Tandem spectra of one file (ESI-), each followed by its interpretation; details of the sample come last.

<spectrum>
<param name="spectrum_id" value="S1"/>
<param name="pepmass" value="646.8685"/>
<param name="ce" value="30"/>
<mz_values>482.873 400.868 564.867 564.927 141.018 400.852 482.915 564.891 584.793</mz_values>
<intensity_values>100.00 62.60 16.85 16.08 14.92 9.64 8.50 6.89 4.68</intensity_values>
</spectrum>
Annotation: Reads as inorganic or metal-containing ion. (p = 0.80). RT 363 s.

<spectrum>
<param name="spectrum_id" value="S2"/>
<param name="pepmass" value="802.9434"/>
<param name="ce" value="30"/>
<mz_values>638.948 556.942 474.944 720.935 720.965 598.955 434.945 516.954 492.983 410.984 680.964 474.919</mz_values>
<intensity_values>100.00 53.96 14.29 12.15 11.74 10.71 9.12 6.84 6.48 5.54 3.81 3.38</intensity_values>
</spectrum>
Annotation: Reads as salt cluster ion (C16H28O21PNa6K2-). (p = 0.90). RT 361 s.

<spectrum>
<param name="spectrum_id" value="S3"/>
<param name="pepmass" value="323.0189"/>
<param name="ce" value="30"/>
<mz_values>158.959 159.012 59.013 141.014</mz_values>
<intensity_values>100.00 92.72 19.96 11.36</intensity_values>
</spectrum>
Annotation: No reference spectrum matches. Tentative formulas, best first: C9H13N2O7P2-, score 0.46. Small ions: 59.013 C2H3O2-. RT 366 s.

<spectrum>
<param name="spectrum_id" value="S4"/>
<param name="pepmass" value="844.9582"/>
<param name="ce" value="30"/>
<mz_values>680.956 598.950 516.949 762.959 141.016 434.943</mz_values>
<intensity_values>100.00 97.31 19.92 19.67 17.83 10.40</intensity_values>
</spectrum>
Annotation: Reads as salt cluster ion (C18H30O22PNa6K2-). (p = 0.92). RT 362 s.

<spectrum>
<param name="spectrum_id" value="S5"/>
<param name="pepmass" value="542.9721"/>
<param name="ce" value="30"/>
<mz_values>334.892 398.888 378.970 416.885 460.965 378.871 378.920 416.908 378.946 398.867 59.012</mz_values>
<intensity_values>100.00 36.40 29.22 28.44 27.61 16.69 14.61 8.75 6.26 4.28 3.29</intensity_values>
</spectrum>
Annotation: Reads as inorganic or metal-containing ion. (p = 0.80). RT 365 s.

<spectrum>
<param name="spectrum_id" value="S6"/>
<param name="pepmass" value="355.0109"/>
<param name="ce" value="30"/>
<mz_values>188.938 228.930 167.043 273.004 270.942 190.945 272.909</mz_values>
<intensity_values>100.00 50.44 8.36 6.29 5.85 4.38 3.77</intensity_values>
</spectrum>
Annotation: Reads as inorganic or metal-containing ion. (p = 0.80) The spectrum may be mixed. RT 365 s.

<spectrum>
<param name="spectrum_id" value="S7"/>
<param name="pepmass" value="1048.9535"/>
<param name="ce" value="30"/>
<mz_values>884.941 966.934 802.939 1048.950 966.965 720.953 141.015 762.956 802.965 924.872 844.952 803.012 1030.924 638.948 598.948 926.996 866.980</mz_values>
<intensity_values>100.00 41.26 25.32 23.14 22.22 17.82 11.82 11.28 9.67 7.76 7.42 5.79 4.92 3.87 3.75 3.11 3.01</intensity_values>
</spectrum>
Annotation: Reads as salt cluster ion (C22H37O27PNa9K2-). A better scan would help confirm this. (p = 0.73). RT 362 s.

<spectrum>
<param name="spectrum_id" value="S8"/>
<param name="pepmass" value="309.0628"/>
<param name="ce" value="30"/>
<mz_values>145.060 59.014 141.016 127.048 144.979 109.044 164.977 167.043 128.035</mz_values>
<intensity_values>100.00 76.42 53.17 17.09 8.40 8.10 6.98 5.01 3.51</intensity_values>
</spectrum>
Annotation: Ion formula probably C14H13O8-. This ion alone may not settle the call. Much of the strong signal is not assigned to this ion. RT 365 s.

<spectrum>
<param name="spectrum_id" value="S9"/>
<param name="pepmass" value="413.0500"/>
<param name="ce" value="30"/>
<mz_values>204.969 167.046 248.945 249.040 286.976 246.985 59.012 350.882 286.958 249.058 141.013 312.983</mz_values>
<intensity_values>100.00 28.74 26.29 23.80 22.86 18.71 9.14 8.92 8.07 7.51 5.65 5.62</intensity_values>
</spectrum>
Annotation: Reads as inorganic or metal-containing ion. (p = 0.80). RT 367 s.

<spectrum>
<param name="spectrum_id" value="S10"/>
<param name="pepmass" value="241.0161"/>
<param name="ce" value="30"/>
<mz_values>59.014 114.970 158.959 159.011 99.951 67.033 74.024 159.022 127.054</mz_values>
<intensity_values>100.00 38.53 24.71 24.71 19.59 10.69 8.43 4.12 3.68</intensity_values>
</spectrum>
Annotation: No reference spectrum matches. No confident formula. Small ions: 59.014 C2H3O2-. The spectrum may be mixed. RT 367 s.

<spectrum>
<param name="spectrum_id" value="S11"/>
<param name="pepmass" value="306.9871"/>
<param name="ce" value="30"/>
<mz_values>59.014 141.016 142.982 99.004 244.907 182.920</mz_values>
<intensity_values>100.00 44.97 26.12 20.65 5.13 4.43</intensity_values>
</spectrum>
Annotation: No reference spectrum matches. Tentative formulas, best first: C8H7N2O9S-, score 0.26. Small ions: 59.014 C2H3O2-. RT 367 s.

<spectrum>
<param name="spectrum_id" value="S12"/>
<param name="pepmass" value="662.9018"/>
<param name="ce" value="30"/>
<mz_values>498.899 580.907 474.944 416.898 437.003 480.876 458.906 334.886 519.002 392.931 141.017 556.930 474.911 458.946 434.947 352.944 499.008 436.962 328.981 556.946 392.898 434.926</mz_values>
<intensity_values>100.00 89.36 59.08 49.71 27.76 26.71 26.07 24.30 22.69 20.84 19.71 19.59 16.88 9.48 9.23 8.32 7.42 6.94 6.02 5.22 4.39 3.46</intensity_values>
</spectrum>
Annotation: Reads as inorganic or metal-containing ion. (p = 0.80). RT 364 s.

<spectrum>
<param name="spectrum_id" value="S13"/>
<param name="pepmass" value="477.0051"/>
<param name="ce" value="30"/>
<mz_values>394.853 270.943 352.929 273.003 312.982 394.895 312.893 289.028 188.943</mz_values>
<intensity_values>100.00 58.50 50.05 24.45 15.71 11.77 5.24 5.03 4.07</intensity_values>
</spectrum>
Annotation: Reads as inorganic or metal-containing ion. A better scan would help confirm this. (p = 0.71). RT 366 s.

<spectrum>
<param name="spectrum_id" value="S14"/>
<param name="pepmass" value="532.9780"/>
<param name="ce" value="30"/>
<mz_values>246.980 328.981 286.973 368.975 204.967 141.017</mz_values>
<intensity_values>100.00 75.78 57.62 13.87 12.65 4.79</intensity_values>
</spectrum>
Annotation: Reads as inorganic or metal-containing ion. (p = 0.80). RT 362 s.

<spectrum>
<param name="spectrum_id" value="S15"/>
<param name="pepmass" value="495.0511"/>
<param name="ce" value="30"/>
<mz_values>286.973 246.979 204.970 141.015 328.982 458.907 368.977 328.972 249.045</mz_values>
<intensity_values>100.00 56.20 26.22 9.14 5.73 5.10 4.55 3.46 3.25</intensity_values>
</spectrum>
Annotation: Reads as inorganic or metal-containing ion. (p = 0.80) The spectrum may be mixed. RT 364 s.

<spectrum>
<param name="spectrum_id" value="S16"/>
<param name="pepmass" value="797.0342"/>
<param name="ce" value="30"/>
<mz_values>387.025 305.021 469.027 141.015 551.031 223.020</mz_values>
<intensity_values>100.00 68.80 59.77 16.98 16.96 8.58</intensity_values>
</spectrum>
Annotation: Reads as salt cluster ion (C20H30O20Na9-). (p = 0.83). RT 362 s.

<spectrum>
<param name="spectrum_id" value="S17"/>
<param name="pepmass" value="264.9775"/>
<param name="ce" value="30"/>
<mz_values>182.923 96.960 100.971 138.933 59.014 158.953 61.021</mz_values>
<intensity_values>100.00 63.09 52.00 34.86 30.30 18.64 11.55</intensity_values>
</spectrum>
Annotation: Reads as inorganic or metal-containing ion. (p = 0.80) The spectrum may be mixed. RT 367 s.

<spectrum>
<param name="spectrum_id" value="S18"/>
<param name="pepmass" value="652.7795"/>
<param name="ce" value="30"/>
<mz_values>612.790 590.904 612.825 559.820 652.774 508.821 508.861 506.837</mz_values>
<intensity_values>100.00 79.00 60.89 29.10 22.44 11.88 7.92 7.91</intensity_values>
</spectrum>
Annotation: Reads as inorganic or metal-containing ion. A better scan would help confirm this. (p = 0.74). RT 365 s.

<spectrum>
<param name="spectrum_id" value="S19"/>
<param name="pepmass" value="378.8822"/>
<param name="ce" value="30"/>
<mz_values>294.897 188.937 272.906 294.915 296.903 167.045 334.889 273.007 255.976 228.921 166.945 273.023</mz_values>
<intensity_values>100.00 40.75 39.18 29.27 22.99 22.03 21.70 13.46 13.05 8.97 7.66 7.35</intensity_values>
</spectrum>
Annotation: Reads as inorganic or metal-containing ion. (p = 0.80) The spectrum may be mixed. RT 365 s.

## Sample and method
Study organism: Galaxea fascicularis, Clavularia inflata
Instrument: ABI Sciex 6600 TripleTOF
Method: HILIC, negative mode
Time: 72 h
Treatment: control (27 °C)
Material: whole coral holobiont
Run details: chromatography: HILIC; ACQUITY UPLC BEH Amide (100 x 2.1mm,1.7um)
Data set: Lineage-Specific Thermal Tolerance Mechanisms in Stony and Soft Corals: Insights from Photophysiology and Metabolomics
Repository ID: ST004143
